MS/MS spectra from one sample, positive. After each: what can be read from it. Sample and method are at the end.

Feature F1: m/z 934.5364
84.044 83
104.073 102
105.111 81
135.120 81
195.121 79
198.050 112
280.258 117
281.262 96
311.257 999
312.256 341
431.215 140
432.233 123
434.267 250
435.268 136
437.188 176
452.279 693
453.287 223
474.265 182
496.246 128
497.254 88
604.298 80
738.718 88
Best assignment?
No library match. No confident formula. Low-mass fragments fit 104.073 C4H10NO2+. Elutes at 6.1 min.

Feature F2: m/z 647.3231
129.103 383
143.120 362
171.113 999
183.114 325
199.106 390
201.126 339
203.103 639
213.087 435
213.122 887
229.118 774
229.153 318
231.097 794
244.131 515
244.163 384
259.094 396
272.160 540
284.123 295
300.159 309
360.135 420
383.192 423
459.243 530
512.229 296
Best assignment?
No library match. No confident formula. Low-mass fragments fit 143.120 C7H15N2O+. Elutes at 2.2 min.

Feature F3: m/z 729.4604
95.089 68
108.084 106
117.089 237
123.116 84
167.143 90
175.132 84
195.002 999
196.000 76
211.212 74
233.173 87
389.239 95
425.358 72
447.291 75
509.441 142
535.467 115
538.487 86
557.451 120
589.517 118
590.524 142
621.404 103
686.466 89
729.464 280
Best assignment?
Tentative composition C37H71NaO10P+. Elutes at 9.8 min.
Peak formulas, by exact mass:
117.089 C6H13O2+
167.143 C11H19O+
175.132 C9H19O3+
233.173 C12H25O4+
589.517 C36H70NaO4+
729.464 C37H71NaO10P+ (precursor)

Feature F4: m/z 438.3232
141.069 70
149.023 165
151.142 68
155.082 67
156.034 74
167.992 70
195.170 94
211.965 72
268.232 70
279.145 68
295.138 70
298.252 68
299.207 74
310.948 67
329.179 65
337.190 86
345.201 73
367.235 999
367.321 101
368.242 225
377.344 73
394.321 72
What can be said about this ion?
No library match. Candidate ion formulas, none certain: C25H44NO5+ 0.42. Elutes at 10.3 min.

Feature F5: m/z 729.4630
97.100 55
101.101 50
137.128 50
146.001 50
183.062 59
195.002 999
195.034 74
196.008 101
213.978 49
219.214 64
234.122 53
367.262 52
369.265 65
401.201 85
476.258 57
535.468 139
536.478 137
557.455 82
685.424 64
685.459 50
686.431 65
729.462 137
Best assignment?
Tentative composition C37H71NaO10P+. Elutes at 10.5 min.
Peak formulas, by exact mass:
97.100 C7H13+
183.062 C7H12NaO4+
195.002 C3H9NaO6P+
729.462 C37H71NaO10P+ (precursor)

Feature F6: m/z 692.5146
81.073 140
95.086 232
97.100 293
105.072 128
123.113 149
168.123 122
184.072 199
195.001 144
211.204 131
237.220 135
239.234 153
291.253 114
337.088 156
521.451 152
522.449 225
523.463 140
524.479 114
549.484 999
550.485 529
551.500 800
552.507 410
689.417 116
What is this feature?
Tentative composition C37H75NO8P+. This scan alone may not settle the call. Estimated probability 0.79. Elutes at 8.5 min.
Peak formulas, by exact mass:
95.086 C7H11+
97.100 C7H13+
184.072 C5H15NO4P+
211.204 C14H27O+
237.220 C16H29O+
291.253 C16H35O4+
521.451 C33H61O4+
522.449 C32H60NO4+
524.479 C36H62NO+
550.485 C34H64NO4+
551.500 C35H67O4+

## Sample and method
Source given for the study: environmental samples
Acquired on: maXis
Preparation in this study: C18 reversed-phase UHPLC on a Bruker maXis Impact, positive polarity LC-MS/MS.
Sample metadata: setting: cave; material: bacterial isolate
Project: Cave Bacteria Metabolic Profiling
Repository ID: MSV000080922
